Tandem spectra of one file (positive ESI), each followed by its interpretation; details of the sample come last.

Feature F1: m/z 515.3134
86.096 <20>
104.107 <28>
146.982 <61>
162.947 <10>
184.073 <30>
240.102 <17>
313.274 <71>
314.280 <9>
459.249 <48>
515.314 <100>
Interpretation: Neutral losses: C4H8 to 459.249. Small ions: 104.107 C5H14NO+, 86.096 C5H12N+. Observed at 464 s.

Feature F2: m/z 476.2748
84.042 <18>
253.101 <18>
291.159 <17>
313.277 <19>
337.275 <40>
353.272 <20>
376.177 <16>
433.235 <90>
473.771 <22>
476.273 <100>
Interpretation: Best ion formula, uncertain: C21H44NNaO7P+. Observed at 471 s.

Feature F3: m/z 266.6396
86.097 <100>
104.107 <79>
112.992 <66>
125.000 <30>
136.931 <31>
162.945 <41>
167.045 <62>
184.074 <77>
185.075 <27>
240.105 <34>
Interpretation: Unknown. Observed at 439 s.

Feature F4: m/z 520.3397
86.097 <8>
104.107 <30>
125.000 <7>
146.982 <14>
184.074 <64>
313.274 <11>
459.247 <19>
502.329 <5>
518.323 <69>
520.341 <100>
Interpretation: The ion is C26H51NO7P+. Observed at 466 s.
Peaks:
520.341 C26H51NO7P+ precursor
502.329 C26H49NO6P+
313.274 C19H37O3+
184.074 C5H15NO4P+
125.000 C2H6O4P+
104.107 C5H14NO+
86.097 C5H12N+

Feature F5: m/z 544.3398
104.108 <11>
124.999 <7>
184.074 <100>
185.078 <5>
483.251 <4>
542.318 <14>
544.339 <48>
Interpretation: The ion is C26H52NNaO7P+. Likely class: Glycerophospholipids. A better scan would help confirm this. Observed at 454 s.
Peaks:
544.339 C26H52NNaO7P+ precursor
104.108 C5H14NO+

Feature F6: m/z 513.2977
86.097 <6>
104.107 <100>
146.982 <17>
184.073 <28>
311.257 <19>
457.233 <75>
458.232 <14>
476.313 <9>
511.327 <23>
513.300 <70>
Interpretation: Small ions: 104.107 C5H14NO+, 86.097 C5H12N+. Observed at 440 s.

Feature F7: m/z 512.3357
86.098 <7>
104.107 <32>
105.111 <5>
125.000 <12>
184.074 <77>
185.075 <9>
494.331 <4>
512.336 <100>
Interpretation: Likely formula C24H50NO8P ([M+H]+, ion C24H51NO8P+). A better scan would help confirm this. Observed at 434 s.
Peaks:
512.336 C24H51NO8P+ precursor
184.074 C5H15NO4P+
125.000 C2H6O4P+
104.107 C5H14NO+

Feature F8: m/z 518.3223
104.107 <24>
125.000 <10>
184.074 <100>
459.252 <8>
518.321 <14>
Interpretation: Likely formula C26H48NO7P ([M+H]+, ion C26H49NO7P+). Observed at 483 s.
Peaks:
518.321 C26H49NO7P+ precursor
459.252 C23H40O7P+
184.074 C5H15NO4P+
125.000 C2H6O4P+
104.107 C5H14NO+

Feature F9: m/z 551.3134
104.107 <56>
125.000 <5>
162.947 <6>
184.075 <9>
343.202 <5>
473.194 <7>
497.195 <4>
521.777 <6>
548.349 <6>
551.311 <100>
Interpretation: The ion is C30H48O7P+. Another ion of the same compound would help confirm this. Observed at 459 s.

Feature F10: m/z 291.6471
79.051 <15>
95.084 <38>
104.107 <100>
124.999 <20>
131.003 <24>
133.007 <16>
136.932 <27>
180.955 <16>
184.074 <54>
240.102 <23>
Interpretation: Not annotated. Observed at 461 s.

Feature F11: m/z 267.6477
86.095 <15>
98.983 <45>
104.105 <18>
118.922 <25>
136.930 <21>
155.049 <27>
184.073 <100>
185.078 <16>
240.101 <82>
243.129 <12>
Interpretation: Not annotated. Observed at 466 s.

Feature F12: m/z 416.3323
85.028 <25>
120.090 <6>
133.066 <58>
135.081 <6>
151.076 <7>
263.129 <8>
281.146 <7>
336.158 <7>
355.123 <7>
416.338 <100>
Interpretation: Small ions: 135.081 C9H11O+, 85.028 C4H5O2+. Observed at 442 s.

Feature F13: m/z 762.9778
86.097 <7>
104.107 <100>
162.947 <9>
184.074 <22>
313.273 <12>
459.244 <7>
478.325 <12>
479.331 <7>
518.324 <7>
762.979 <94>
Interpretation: Small ions: 104.107 C5H14NO+, 86.097 C5H12N+. Observed at 473 s.

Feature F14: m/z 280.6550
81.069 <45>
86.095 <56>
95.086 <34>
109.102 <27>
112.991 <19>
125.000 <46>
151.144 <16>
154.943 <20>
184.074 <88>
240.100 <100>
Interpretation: Likely inorganic or metal-containing ion. A better scan would help confirm this. Observed at 479 s.

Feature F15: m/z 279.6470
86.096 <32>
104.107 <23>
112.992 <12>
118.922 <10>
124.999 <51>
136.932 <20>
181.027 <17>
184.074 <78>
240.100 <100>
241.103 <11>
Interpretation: No annotation. Observed at 449 s.

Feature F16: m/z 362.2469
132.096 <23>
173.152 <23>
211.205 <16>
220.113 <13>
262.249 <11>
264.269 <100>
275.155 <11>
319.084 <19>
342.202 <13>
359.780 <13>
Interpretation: Tentatively the lipid SPBP 18:1;O2 (C18H38NO5P, [M+H-H2O]+). Observed at 420 s.

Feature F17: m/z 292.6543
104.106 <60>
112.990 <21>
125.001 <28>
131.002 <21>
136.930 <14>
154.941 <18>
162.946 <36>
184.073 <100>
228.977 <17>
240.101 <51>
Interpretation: No confident match or formula. Observed at 477 s.

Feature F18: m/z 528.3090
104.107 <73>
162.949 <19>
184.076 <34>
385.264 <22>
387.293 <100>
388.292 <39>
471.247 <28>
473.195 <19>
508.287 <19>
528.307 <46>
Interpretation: Best ion formula, uncertain: C27H47NO7P+. Observed at 462 s.

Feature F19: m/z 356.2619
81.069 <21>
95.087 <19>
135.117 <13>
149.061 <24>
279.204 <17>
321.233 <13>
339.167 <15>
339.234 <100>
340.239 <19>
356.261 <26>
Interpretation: Best ion formula, uncertain: C20H38NO2S+. A better scan would help confirm this. Observed at 436 s.
Peaks:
356.261 C20H38NO2S+ precursor
339.234 C20H35O2S+
149.061 C9H9O2+
135.117 C10H15+
81.069 C6H9+

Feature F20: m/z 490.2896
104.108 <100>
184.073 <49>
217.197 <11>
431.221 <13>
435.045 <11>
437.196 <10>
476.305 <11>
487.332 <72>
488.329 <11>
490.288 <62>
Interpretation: Tentatively the lipid LPC 14:0 (C22H46NO7P, [M+Na]+). Observed at 426 s.
Peaks:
490.288 C22H46NNaO7P+ precursor
104.108 C5H14NO+

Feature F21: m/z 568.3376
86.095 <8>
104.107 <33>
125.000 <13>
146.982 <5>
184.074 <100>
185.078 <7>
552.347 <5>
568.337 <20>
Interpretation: Likely the lipid LPC 22:6 (C30H50NO7P, [M+H]+). Observed at 470 s.
Peaks:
568.337 C30H51NO7P+ precursor
184.074 C5H15NO4P+
125.000 C2H6O4P+
104.107 C5H14NO+
86.095 C5H12N+

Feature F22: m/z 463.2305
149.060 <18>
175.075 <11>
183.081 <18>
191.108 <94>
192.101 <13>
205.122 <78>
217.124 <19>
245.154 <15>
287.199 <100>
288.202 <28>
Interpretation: Best ion formula, uncertain: C25H35O8+. A better scan would help confirm this. Observed at 417 s.
Peaks:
245.154 C16H21O2+
205.122 C13H17O2+
191.108 C12H15O2+
183.081 C13H11O+
175.075 C11H11O2+
149.060 C9H9O2+

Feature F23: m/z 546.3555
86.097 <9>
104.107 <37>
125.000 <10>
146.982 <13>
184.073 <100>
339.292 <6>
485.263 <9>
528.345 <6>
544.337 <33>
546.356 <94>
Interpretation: Likely the lipid LPC 20:3 (C28H52NO7P, [M+H]+). Observed at 480 s.
Peaks:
546.356 C28H53NO7P+ precursor
528.345 C28H51NO6P+
184.073 C5H15NO4P+
125.000 C2H6O4P+
104.107 C5H14NO+
86.097 C5H12N+

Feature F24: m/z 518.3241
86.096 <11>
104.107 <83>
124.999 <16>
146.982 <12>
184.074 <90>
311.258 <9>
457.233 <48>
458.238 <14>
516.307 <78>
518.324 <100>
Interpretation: Likely formula C26H48NO7P ([M+H]+, ion C26H49NO7P+). Likely class: Glycerophospholipids. Observed at 438 s.
Peaks:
518.324 C26H49NO7P+ precursor
311.258 C19H35O3+
184.074 C5H15NO4P+
124.999 C2H6O4P+
104.107 C5H14NO+
86.096 C5H12N+

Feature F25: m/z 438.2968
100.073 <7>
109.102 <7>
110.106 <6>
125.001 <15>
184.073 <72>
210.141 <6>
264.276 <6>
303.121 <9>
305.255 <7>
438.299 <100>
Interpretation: Best ion formula, uncertain: C21H45NO6P+. A better scan would help confirm this. Observed at 420 s.
Peaks:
438.299 C21H45NO6P+ precursor
184.073 C5H15NO4P+
125.001 C2H6O4P+
109.102 C8H13+

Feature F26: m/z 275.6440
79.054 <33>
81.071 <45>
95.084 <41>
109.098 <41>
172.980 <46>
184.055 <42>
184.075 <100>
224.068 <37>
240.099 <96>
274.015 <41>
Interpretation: Unknown. Observed at 438 s.

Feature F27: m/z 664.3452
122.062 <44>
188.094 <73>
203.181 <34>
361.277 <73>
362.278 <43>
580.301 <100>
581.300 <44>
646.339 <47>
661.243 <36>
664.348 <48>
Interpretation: Best ion formula, uncertain: C31H55NO12P+. A better scan would help confirm this. Observed at 443 s.

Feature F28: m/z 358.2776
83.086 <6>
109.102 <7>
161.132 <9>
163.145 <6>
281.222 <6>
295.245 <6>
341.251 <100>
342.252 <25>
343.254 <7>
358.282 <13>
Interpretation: Best ion formula, uncertain: C20H40NO2S+. A better scan would help confirm this. Observed at 462 s.
Peaks:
341.251 C20H37O2S+
295.245 C19H35S+
161.132 C12H17+
109.102 C8H13+
83.086 C6H11+

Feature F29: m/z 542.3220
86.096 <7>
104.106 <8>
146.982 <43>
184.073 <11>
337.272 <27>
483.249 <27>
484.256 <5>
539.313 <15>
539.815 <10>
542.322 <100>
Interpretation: Likely formula C26H50NO7P ([M+Na]+, ion C26H50NNaO7P+). Likely class: Glycerophospholipids. Observed at 448 s.
Peaks:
542.322 C26H50NNaO7P+ precursor
483.249 C23H41NaO7P+
337.272 C19H38NaO3+
146.982 C2H5NaO4P+
104.106 C5H14NO+
86.096 C5H12N+

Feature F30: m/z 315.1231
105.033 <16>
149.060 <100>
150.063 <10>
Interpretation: Likely Diethylene glycol dibenzoate, O=C(OCCOCCOC(=O)c1ccccc1)c1ccccc1 (C18H18O5, [M+H]+). Observed at 428 s.
Peaks:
149.060 C9H9O2+ (*CCOC(=O)c1ccccc1)
105.033 C7H5O+ benzoyl
Candidates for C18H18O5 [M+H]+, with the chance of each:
Diethylene glycol dibenzoate, O=C(OCCOCCOC(=O)c1ccccc1)c1ccccc1 (84%)
none of these (16%)

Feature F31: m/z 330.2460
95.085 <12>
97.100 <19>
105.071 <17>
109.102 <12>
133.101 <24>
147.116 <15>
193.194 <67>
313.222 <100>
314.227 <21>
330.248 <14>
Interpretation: Best ion formula, uncertain: C18H36NO2S+. A better scan would help confirm this. Observed at 418 s.

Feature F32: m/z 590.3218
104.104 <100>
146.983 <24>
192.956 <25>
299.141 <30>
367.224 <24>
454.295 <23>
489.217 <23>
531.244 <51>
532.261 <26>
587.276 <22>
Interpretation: The ion is C30H50NNaO7P+. A better scan would help confirm this. Observed at 461 s.

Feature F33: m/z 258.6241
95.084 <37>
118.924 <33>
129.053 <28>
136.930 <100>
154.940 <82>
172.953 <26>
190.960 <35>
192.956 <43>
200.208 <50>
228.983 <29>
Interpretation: Likely inorganic or metal-containing ion. A better scan would help confirm this. Observed at 446 s.

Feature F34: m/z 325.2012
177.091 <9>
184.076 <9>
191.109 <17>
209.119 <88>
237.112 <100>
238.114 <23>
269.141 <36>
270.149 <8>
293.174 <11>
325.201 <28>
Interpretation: Best ion formula, uncertain: C18H29O5+. A better scan would help confirm this. Observed at 448 s.

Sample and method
Sample origin: Homo sapiens
Mass spectrometer: maXis 4G
Study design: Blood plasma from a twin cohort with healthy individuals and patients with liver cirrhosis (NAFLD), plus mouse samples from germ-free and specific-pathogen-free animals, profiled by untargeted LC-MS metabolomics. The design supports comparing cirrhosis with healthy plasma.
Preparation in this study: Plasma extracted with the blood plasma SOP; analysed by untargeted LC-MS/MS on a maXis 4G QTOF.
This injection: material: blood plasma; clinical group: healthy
Title: Nobel twin study blood plasma
